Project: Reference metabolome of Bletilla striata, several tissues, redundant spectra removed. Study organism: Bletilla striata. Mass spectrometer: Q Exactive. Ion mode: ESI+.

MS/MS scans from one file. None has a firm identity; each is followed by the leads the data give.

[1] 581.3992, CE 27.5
67.0551; 33 = C5H7+ | 69.0706; 27 = C5H9+ | 81.0705; 41 = C6H9+ | 91.0549; 34 = C7H7+ | 93.0704; 50 = C7H9+ | 95.0862; 40 = C7H11+ | 98.9846; 49 | 105.0703; 55 = C8H9+ | 107.0496; 44 = C7H7O+ | 107.0859; 37 = C8H11+ | 119.0858; 43 = C9H11+ | 121.1015; 60 = C9H13+ | 131.0857; 26 = C10H11+ | 133.1015; 69 = C10H13+ | 145.1014; 38 = C11H13+ | 155.0106; 42 | 157.1013; 29 = C12H13+ | 167.1069; 49 = C10H15O2+ | 173.1326; 25 = C13H17+ | 221.1545; 49 = C14H21O2+ | 339.2890; 45 | 581.4007; 100 = C40H53O3+ precursor
C40H53O3+; most likely C40H52O3 as [M+H]+. No structure assigned. Estimated probability 0.74.

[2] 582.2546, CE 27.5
107.0496; 100 = C7H7O+
Ion formula probably C28H40NO12+. Estimated probability 0.81.

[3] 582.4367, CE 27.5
55.0551; 29 = C4H7+ | 57.0344; 19 = C3H5O+ | 67.0551; 68 = C5H7+ | 69.0708; 28 = C5H9+ | 79.0550; 32 = C6H7+ | 81.0342; 53 = C5H5O+ | 81.0706; 71 = C6H9+ | 83.0863; 26 = C6H11+ | 91.0549; 30 = C7H7+ | 93.0705; 31 = C7H9+ | 95.0497; 22 = C6H7O+ | 95.0861; 48 = C7H11+ | 105.0704; 31 = C8H9+ | 107.0858; 19 = C8H11+ | 109.1014; 19 = C8H13+ | 119.0857; 27 = C9H11+ | 193.1227; 36 = C12H17O2+ | 211.1329; 51 = C12H19O3+ | 283.2626; 26 | 285.1697; 46 = C15H25O5+ | 337.2739; 100 = C21H37O3+ | 547.3998; 95 = C33H55O6+ (loss of H2O + NH3)
Ion formula probably C33H60NO7+.

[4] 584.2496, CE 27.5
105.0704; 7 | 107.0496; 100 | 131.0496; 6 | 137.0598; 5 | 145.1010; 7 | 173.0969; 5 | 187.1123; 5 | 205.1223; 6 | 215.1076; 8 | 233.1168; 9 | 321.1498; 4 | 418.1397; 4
Low-mass fragments fit 107.0496 C7H7O+, 105.0704 C8H9+.

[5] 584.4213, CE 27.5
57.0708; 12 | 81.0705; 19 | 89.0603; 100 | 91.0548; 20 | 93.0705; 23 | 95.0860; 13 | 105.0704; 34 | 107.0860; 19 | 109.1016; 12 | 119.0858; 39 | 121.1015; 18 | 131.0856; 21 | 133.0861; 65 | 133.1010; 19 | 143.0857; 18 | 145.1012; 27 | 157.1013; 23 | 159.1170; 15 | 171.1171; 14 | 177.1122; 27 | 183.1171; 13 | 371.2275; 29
Low-mass fragments fit 171.1171 C13H15+, 159.1170 C12H15+, 157.1013 C12H13+, 145.1012 C11H13+, 143.0857 C11H11+, 133.0861 C6H13O3+, 131.0856 C10H11+, 121.1015 C9H13+, 119.0858 C9H11+, 109.1016 C8H13+, 107.0860 C8H11+, 105.0704 C8H9+, 95.0860 C7H11+, 93.0705 C7H9+, 91.0548 C7H7+, 89.0603 C4H9O2+, 81.0705 C6H9+.

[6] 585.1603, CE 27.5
85.0291; 7 = C4H5O2+ | 107.0496; 8 = C7H7O+ | 153.0184; 6 = C7H5O4+ | 274.0476; 4 | 285.0394; 4 = C15H9O6+ | 302.0422; 13 = C15H10O7+• | 317.0656; 100 = C16H13O7+ | 423.1074; 15
C29H29O13+; most likely C29H28O13 as [M+H]+. No structure assigned. Estimated probability 0.76.

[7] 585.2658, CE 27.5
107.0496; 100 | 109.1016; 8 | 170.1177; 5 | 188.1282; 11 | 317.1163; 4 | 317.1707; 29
Low-mass fragments fit 109.1016 C8H13+, 107.0496 C7H7O+.

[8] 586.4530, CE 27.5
57.0708; 33 = C4H9+ | 71.0863; 24 = C5H11+ | 73.0656; 9 = C4H9O+ | 85.1019; 20 = C6H13+ | 87.0447; 7 = C4H7O2+ | 89.0604; 100 = C4H9O2+ | 117.0913; 5 = C6H13O2+ | 133.0861; 51 = C6H13O3+ | 155.1799; 4 = C11H23+ | 177.1124; 20 = C8H17O4+ | 221.1387; 4 = C10H21O5+ | 243.2322; 9 = C15H31O2+ | 287.2577; 5 | 569.4248; 6
Tentatively CCCCCCCCCCCOCCOCCOCCOCCOCCOCCOCCOCCOCCO or a related isomer (C29H60O10, [M+NH4]+). Class: Organooxygen compounds. Estimated probability 0.62.
Chance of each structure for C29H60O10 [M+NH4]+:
CCCCCCCCCCCOCCOCCOCCOCCOCCOCCOCCOCCOCCO, p=0.62
none of these, p=0.38
